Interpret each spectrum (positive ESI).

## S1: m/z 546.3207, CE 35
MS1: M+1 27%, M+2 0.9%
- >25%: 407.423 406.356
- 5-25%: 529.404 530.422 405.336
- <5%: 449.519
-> Tentative composition C27H49NO8P+. This scan alone may not settle the call. Some main peaks are unassigned, so the spectrum may be mixed. It comes off at 87.9 min.

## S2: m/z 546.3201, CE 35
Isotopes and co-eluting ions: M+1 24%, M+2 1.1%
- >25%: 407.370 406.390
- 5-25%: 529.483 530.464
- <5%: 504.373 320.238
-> Tentative composition C27H49NO8P+. This scan alone may not settle the call. Some main peaks are unassigned, so the spectrum may be mixed. It comes off at 87.9 min.

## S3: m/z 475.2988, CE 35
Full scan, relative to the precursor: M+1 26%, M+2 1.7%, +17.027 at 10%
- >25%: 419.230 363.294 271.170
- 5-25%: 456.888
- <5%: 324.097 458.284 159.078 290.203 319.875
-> Candidate ion formulas, none certain: C27H43N2O3S+ (39% of fragment height). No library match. It comes off at 88.0 min.

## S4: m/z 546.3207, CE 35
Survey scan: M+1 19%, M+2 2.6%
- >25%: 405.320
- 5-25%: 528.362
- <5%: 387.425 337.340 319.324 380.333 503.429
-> Tentative composition C27H49NO8P+. This scan alone may not settle the call. It comes off at 88.1 min.

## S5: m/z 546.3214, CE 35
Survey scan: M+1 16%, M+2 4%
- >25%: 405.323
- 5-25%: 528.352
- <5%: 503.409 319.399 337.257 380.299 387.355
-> Tentative composition C27H49NO8P+. This scan alone may not settle the call. It comes off at 88.1 min.

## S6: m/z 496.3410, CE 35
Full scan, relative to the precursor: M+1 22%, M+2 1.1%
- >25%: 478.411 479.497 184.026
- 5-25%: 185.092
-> Tentative composition C24H51NO7P+. This scan alone may not settle the call. Some main peaks are unassigned, so the spectrum may be mixed. It comes off at 88.1 min.

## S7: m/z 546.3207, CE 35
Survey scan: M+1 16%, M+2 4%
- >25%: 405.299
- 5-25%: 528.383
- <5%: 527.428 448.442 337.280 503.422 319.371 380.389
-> Tentative composition C27H49NO8P+. This scan alone may not settle the call. It comes off at 88.2 min.
Peak formulas, by exact mass: 405.299 C25H41O4+

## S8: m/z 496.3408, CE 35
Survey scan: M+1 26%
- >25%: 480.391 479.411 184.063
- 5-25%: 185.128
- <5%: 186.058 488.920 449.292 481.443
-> Tentative composition C24H51NO7P+. This scan alone may not settle the call. Some main peaks are unassigned, so the spectrum may be mixed. It comes off at 88.2 min.

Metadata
Listed for the study as a whole: Petroselinum crispum, blank sample
MS platform: LTQ-FT (Thermo Fisher Scientific)
Sample metadata: tissue: shoot; cultivar: Paramount; treatment: cultivation shelf grown
Project: LC-MS analysis of parsley
Repository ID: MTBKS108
